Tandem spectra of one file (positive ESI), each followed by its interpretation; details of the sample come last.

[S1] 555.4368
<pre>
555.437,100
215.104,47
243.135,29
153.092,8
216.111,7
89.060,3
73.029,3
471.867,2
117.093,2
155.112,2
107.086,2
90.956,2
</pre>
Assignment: By mass alone: 89.060 C4H9O2+, 73.029 C3H5O2+. RT 418 s.

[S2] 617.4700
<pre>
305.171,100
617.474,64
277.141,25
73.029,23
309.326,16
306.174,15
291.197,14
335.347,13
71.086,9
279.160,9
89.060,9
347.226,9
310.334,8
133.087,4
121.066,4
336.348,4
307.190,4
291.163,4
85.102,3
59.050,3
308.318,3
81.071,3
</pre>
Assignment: By mass alone: 89.060 C4H9O2+, 73.029 C3H5O2+, 71.086 C5H11+. RT 416 s.

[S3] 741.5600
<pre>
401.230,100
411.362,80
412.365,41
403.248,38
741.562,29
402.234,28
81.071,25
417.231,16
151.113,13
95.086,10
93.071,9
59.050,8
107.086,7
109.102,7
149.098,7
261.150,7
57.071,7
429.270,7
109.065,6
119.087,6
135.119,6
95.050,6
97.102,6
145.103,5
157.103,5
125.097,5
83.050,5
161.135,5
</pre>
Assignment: By mass alone: 151.113 C10H15O+, 119.087 C9H11+, 109.102 C8H13+, 109.065 C7H9O+, 107.086 C8H11+, 97.102 C7H13+, 95.086 C7H11+, 93.071 C7H9+, 81.071 C6H9+, 59.050 C3H7O+, 57.071 C4H9+. RT 416 s.

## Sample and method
Organism: Homo sapiens
Acquired on: Q Exactive
Preparation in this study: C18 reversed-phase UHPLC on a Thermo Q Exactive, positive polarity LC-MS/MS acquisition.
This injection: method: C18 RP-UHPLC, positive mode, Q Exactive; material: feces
Study: ONR HumanStudy
